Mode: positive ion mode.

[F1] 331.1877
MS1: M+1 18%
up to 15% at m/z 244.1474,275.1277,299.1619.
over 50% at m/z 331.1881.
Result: Tentative composition C18H28NaO4+. RT 827 s. Collision energy 32.

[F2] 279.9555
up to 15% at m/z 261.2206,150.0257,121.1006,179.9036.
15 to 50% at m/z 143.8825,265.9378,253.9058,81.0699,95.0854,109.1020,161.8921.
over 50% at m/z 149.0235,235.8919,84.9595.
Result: Reads as inorganic or metal-containing ion. The spectrum may be mixed. RT 821 s. Collision energy 32.

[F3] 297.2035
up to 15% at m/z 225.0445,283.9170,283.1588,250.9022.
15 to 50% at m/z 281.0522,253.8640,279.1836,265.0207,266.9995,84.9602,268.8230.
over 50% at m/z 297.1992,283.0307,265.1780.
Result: Mass differences fit CH4O to 265.1780. The spectrum may be mixed. RT 823 s. Collision energy 32.

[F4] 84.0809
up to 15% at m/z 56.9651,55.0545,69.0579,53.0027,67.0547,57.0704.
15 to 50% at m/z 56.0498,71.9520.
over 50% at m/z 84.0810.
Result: Composition C5H10N+; not identified further. A better scan would help confirm this. The spectrum may be mixed. RT 820 s. Collision energy 32.

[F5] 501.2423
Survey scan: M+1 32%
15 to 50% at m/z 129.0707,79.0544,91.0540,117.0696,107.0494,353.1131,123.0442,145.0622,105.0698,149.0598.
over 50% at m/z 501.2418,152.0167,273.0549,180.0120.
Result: Low-mass fragments fit 123.0442 C7H7O2+, 117.0696 C9H9+, 107.0494 C7H7O+, 105.0698 C8H9+, 91.0540 C7H7+, 79.0544 C6H7+. RT 821 s. Collision energy 32.

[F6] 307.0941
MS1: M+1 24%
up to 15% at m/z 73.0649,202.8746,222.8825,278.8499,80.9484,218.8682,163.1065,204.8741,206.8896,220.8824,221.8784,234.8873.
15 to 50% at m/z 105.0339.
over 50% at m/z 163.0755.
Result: Low-mass fragments fit 73.0649 C4H9O+. Candidate ion formulas, none certain: C12H20O7P+ (score 0.47, explains 40%). RT 821 s. Collision energy 32.

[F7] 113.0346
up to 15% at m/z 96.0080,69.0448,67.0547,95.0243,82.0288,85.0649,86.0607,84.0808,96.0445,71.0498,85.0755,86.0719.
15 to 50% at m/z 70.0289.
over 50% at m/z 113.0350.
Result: [M+H]+ of C4H4N2O2; best candidate, uncertain: Uracil, O=c1cc[nH]c(=O)[nH]1. The spectrum may be mixed. RT 820 s. Collision energy 32.
Structure candidates for C4H4N2O2 [M+H]+, most likely first: Uracil, O=c1cc[nH]c(=O)[nH]1 0.63; none of these 0.37
Peak assignments: 69.0448 C3H5N2+; 70.0289 C3H4NO+; 95.0243 C4H3N2O+; 96.0080 C4H2NO2+; 113.0350 C4H5N2O2+ (precursor)

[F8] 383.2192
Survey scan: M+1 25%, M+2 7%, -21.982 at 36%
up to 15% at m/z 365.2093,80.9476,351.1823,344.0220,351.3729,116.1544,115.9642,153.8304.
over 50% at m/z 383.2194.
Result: Tentative composition C22H32NaO4+. A better scan would help confirm this. RT 825 s. Collision energy 32.

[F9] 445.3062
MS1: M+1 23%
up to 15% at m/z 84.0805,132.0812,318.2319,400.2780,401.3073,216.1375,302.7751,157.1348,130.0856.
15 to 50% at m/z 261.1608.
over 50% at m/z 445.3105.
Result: Low-mass fragments fit 132.0812 C9H10N+, 84.0805 C5H10N+. RT 826 s. Collision energy 32.

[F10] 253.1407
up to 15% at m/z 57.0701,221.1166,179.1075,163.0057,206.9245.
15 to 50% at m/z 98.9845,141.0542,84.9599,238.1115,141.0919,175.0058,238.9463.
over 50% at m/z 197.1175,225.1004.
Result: Low-mass fragments fit 57.0701 C4H9+. The spectrum may be mixed. RT 819 s. Collision energy 32.

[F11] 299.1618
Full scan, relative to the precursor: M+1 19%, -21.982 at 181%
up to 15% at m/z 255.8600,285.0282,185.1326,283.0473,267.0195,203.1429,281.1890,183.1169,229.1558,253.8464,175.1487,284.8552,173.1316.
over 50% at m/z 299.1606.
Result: Composition C17H24NaO3+; not identified further. A better scan would help confirm this. RT 827 s. Collision energy 32.

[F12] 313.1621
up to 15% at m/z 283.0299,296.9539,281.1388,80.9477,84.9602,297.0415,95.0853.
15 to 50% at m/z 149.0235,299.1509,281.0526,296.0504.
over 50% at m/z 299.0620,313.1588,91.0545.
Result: Low-mass fragments fit 95.0853 C7H11+, 91.0545 C7H7+. The spectrum may be mixed. RT 821 s. Collision energy 32.

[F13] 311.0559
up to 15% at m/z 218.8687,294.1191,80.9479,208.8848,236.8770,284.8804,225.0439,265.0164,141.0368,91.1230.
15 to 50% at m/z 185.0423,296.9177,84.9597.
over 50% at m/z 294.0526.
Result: Not annotated. The spectrum may be mixed. RT 822 s. Collision energy 32.

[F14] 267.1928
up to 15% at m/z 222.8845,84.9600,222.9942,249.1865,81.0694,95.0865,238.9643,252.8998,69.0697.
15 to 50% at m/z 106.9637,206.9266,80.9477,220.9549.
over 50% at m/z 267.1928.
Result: Reads as inorganic or metal-containing ion. The spectrum may be mixed. RT 825 s. Collision energy 32.

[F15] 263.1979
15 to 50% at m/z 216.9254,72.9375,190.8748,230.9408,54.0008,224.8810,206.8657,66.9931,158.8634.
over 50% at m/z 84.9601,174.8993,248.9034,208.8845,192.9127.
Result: Reads as inorganic or metal-containing ion. The spectrum may be mixed. RT 826 s. Collision energy 32.

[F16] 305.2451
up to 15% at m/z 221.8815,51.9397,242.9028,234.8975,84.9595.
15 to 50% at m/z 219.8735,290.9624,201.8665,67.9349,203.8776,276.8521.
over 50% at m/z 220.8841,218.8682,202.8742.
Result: Tentative composition C18H34NaO2+. Another ion of the same compound would help confirm this. Some main peaks are unassigned, so the spectrum may be mixed. The spectrum may be mixed. RT 825 s. Collision energy 32.

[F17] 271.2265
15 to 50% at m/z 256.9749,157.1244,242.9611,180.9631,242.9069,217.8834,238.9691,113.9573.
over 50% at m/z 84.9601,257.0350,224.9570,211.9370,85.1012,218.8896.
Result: Tentative composition C16H31O3+. Another ion of the same compound would help confirm this. Some main peaks are unassigned, so the spectrum may be mixed. The spectrum may be mixed. RT 826 s. Collision energy 32.

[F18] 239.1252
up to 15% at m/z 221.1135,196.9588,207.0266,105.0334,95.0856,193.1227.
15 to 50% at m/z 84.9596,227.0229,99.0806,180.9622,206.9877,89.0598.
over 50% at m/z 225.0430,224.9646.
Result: Reads as metal adduct ion. The spectrum may be mixed. RT 825 s. Collision energy 32.

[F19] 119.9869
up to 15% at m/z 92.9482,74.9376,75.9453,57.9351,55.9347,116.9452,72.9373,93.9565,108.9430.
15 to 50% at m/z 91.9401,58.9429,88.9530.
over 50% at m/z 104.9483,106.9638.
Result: Reads as inorganic or metal-containing ion. The spectrum may be mixed. RT 820 s. Collision energy 32.

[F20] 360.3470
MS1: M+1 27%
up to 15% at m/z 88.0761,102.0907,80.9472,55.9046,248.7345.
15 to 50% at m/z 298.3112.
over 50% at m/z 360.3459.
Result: C21H46NO3+; most likely C21H45NO3 as [M+H]+. No structure assigned. RT 821 s. Collision energy 32.
Structure candidates for C21H45NO3 [M+H]+, most likely first: CCCCCCCCCCCCCCCN(CCO)CCOCCO (in silico) 0.21; none of these 0.79
Peak assignments: 88.0761 C4H10NO+; 102.0907 C5H12NO+; 298.3112 C19H40NO+; 360.3459 C21H46NO3+ (precursor)

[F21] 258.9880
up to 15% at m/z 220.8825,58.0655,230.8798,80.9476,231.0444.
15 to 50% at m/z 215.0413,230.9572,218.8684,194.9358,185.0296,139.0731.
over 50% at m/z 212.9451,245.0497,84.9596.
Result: Reads as inorganic or metal-containing ion. The spectrum may be mixed. RT 821 s. Collision energy 32.

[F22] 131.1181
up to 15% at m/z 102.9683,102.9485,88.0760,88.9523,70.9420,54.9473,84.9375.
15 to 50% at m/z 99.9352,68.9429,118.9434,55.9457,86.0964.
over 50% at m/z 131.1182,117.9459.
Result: Reads as inorganic or metal-containing ion. The spectrum may be mixed. RT 820 s. Collision energy 32.

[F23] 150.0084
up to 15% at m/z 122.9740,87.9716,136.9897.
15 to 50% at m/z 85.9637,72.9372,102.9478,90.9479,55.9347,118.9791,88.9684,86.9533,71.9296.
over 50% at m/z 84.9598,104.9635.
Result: Reads as inorganic or metal-containing ion. The spectrum may be mixed. RT 820 s. Collision energy 32.

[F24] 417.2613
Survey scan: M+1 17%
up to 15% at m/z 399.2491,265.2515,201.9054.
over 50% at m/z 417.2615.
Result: Tentative composition C23H38NaO5+. RT 821 s. Collision energy 32.

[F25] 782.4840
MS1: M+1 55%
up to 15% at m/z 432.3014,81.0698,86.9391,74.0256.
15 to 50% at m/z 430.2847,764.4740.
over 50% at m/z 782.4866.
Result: Mass differences fit H2O to 764.4740. Low-mass fragments fit 81.0698 C6H9+. RT 819 s. Collision energy 32.

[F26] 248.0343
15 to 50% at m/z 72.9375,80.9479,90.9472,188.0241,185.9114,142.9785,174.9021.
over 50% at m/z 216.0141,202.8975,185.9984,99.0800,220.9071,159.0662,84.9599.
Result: Reads as inorganic or metal-containing ion. The spectrum may be mixed. RT 823 s. Collision energy 32.

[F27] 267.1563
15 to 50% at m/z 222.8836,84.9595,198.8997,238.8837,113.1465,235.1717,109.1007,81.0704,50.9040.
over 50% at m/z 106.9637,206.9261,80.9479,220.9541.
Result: Reads as inorganic or metal-containing ion. A better scan would help confirm this. The spectrum may be mixed. RT 824 s. Collision energy 32.

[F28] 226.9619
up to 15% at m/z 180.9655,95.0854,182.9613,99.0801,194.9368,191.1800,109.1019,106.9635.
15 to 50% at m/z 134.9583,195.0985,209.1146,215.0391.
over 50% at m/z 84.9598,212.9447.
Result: No confident match or formula. The spectrum may be mixed. RT 824 s. Collision energy 32.

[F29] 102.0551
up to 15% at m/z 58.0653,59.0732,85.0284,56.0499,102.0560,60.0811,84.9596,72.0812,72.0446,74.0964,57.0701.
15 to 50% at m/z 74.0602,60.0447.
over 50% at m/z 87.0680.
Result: C4H8NO2+; most likely C4H7NO2 as [M+H]+. No structure assigned. The spectrum may be mixed. RT 820 s. Collision energy 32.

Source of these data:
Organism or sample type: Homo sapiens
Mass spectrometer: Thermo Q Exactive HF-X Orbitrap
Sample: material: seminal plasma; clinical group: low semen quality; birth outcome: Not-live birth; chromatography: Reversed phase; Acquity UPLC HSS T3 C18 (100 x 2.1mm, 1.8um); seminal quality: LSQ
Title: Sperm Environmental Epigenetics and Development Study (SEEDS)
